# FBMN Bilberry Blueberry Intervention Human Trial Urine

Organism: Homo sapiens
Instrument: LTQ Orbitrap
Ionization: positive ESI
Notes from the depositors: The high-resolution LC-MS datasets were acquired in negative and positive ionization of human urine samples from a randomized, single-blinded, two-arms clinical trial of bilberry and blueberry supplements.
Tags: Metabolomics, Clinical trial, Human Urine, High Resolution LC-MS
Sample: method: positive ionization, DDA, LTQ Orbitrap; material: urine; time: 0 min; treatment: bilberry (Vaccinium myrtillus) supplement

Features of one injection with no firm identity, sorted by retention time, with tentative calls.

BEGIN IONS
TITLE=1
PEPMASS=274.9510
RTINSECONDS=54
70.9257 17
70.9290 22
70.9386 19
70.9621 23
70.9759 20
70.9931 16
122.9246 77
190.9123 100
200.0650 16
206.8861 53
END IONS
Reads as inorganic or metal-containing ion. A better scan would help confirm this.

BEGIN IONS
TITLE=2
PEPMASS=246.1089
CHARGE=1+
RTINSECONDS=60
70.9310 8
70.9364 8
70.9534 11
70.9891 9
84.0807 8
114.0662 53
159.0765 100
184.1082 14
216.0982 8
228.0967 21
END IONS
Mass differences fit C5H8O4 to 114.0662. Tentative formulas, best first: C9H16N3O5+ 0.53. Top candidate: [M+H]+ of C9H15N3O5. Assuming C9H16N3O5+: peaks explained: 228.0967 C9H14N3O4+, 216.0982 C8H14N3O4+, 184.1082 C8H14N3O2+, 159.0765 C6H11N2O3+, 114.0662 C4H8N3O+, 84.0807 C5H10N+.

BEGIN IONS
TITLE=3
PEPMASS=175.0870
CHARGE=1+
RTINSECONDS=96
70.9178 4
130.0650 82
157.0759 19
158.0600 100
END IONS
Likely formula C10H10N2O ([M+H]+, ion C10H11N2O+).
Possible structures for C10H10N2O [M+H]+ (probability): indole-3-acetamide, NC(=O)Cc1c[nH]c2ccccc12: 0.22; 2,8-diaminonaphthalen-1-ol, Nc1ccc2cccc(N)c2c1O: 0.04; 3-amino-1,3-dihydro-1-benzazepin-2-one, NC1C=Cc2ccccc2NC1=O: 0.04; none of these: 0.70
Assigned peaks: 130.0650: C9H8N+; 157.0759: C10H9N2+; 158.0600: C10H8NO+

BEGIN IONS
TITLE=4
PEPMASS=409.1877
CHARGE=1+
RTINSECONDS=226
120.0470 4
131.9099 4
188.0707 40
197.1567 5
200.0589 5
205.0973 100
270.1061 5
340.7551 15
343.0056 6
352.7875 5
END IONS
Tentative composition C22H25N4O4+. A better scan would help confirm this.
Assigned peaks: 188.0707: C11H10NO2+; 205.0973: C11H13N2O2+

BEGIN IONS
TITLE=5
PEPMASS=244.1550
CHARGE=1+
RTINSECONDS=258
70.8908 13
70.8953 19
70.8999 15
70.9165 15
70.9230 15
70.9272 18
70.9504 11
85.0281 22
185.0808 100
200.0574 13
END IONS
Composition C12H22NO4+; not identified further. A better scan would help confirm this. Much of the strong signal is not assigned to this ion.

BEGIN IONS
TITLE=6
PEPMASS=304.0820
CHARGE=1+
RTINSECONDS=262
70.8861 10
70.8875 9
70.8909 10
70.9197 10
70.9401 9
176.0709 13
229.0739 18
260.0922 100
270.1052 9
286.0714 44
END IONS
Mass differences fit H2O to 286.0714, CO2 to 260.0922.

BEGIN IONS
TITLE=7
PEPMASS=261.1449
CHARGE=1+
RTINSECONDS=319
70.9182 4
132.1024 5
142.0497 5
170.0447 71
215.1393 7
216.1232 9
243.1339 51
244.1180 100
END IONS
Composition C11H21N2O5+; not identified further. A better scan would help confirm this.
Assigned peaks: 132.1024: C6H14NO2+; 142.0497: C6H8NO3+; 215.1393: C10H19N2O3+; 216.1232: C10H18NO4+; 243.1339: C11H19N2O4+; 244.1180: C11H18NO5+

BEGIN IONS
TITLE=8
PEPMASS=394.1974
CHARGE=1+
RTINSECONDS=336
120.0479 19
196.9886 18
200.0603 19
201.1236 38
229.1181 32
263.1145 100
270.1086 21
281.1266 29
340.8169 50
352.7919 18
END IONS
Tentative composition C19H28N3O6+.
